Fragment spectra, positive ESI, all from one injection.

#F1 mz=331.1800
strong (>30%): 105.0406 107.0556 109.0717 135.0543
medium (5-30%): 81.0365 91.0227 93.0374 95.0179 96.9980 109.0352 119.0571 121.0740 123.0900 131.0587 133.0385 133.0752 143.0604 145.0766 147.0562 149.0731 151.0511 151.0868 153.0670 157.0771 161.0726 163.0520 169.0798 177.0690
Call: Small ions: 151.0868 C8H11N2O+, 143.0604 C9H7N2+. Elutes at 4.5 min.

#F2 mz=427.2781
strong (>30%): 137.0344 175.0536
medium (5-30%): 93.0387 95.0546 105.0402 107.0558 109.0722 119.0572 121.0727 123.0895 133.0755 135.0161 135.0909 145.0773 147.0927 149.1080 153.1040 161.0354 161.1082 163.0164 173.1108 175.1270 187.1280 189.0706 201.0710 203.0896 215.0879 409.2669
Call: Precursor loses H2O to 409.2669. Small ions: 133.0755 C8H9N2+. Elutes at 4.2 min.

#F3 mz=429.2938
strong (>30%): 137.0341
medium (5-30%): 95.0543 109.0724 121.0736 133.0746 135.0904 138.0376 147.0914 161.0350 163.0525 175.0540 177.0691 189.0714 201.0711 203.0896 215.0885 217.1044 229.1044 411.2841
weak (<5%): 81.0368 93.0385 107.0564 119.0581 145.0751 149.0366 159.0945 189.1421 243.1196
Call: Small ions: 147.0914 C9H11N2+, 137.0341 C6H5N2O2+. Elutes at 4.3 min.

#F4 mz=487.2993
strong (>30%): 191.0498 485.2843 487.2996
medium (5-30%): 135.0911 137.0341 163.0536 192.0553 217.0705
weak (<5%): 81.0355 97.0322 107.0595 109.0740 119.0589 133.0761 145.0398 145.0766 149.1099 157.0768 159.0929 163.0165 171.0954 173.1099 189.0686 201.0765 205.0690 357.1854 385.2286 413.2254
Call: Small ions: 137.0341 C6H5N2O2+, 133.0761 C8H9N2+. Elutes at 3.7 min.

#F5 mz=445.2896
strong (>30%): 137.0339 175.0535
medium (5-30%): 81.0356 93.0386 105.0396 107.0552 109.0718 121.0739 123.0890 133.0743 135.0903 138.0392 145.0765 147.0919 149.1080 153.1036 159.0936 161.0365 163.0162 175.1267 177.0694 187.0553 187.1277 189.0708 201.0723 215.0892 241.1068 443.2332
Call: Small ions: 147.0919 C9H11N2+, 145.0765 C9H9N2+. Elutes at 4.2 min.

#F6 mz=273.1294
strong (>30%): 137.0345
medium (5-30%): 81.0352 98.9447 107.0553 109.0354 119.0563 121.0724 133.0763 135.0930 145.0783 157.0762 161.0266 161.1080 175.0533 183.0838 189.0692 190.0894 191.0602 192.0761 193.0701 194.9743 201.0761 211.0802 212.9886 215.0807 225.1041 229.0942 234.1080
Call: Unassigned. Elutes at 4.3 min.

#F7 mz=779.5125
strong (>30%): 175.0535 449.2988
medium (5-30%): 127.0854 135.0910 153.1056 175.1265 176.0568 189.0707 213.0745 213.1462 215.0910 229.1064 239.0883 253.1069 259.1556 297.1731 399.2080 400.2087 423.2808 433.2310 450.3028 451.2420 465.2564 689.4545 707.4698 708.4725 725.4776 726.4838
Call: Unassigned. Elutes at 5.5 min.

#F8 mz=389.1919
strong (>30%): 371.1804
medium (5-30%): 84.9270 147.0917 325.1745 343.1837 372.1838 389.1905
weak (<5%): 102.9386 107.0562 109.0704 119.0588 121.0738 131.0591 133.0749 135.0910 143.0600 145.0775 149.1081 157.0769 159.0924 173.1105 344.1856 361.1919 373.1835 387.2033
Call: Precursor loses H2O to 371.1804. Small ions: 147.0917 C9H11N2+. Elutes at 5.1 min.

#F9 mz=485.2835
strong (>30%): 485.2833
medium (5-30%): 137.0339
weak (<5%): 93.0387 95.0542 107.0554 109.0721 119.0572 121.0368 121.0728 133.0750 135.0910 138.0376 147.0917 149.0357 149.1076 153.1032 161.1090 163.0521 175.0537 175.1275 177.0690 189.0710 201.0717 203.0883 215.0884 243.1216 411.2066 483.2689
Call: Small ions: 149.1076 C9H13N2+, 147.0917 C9H11N2+. Elutes at 4.3 min.

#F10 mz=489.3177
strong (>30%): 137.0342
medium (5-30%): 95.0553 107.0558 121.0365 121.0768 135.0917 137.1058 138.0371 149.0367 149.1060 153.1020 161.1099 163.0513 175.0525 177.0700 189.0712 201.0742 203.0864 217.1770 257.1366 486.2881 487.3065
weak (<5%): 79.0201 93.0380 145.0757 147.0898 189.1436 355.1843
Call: Small ions: 153.1020 C8H13N2O+, 137.0342 C6H5N2O2+, 135.0917 C8H11N2+. Elutes at 4.3 min.

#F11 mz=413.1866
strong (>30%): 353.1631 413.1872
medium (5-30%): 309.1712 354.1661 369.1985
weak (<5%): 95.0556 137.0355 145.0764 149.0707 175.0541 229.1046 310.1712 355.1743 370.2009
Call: Unassigned. Elutes at 3.7 min.

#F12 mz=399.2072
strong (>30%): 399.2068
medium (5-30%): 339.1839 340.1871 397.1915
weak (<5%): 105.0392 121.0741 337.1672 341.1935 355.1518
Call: Tentative formulas, best first: C22H33NaO3P+ 0.08. Elutes at 5.3 min.

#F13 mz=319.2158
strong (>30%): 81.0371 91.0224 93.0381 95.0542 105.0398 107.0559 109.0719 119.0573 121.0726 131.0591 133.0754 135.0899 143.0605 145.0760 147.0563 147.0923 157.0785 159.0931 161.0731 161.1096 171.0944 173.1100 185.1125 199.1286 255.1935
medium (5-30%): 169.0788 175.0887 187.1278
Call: Small ions: 145.0760 C9H9N2+, 143.0605 C9H7N2+. Elutes at 5.6 min.

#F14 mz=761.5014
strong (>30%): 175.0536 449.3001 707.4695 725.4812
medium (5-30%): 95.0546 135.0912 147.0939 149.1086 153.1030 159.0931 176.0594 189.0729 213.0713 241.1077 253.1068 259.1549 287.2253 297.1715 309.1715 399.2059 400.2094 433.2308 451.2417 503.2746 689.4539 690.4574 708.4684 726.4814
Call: Precursor loses 3 H2O to 707.4695. Small ions: 135.0912 C8H11N2+. Elutes at 5.5 min.

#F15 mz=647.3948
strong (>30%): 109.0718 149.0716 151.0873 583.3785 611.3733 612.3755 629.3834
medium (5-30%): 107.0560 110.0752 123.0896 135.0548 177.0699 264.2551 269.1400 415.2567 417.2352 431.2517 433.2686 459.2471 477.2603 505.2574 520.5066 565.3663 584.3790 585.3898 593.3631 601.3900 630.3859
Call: Precursor loses H2O to 629.3834, 2 H2O to 611.3733, 3 H2O to 593.3631, CH2O2 + H2O to 583.3785. Small ions: 135.0548 C7H7N2O+. Elutes at 6.0 min.

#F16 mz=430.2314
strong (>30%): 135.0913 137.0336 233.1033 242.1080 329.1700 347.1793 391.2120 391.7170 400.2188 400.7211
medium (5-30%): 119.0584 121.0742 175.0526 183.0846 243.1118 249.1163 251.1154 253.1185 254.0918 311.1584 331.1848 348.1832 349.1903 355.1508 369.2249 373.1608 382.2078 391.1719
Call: Small ions: 135.0913 C8H11N2+. Elutes at 5.9 min.

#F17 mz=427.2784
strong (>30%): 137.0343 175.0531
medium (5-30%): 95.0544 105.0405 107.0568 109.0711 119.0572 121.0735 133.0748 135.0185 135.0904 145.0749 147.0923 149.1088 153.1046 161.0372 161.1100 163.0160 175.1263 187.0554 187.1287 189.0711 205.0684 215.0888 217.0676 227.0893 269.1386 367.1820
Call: Small ions: 137.0343 C6H5N2O2+. Elutes at 5.3 min.

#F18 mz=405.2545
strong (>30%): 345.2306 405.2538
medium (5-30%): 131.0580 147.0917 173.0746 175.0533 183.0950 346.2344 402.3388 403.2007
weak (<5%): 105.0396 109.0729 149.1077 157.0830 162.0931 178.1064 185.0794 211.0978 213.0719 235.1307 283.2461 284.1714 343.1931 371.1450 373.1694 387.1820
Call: Small ions: 149.1077 C9H13N2+, 147.0917 C9H11N2+. Elutes at 5.9 min.

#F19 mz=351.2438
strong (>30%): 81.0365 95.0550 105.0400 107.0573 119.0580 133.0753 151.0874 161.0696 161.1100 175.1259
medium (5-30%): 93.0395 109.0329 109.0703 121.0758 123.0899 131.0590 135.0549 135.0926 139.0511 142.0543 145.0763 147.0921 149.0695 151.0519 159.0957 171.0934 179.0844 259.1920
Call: Small ions: 147.0921 C9H11N2+, 145.0763 C9H9N2+, 135.0549 C7H7N2O+, 121.0758 C7H9N2+. Elutes at 4.4 min.

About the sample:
Organism: Lobophytum sp.
Instrument: maXis
Study design: Extracts of soft corals of the genus Lobophytum collected at Sabang Island were profiled by LC-MS/MS for diterpenes (cembranoids) and analysed by molecular networking.
Material: soft coral extract
Dataset: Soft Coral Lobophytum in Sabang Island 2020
Tags: Soft Coral, Diterpene, Cembranoids
Accession: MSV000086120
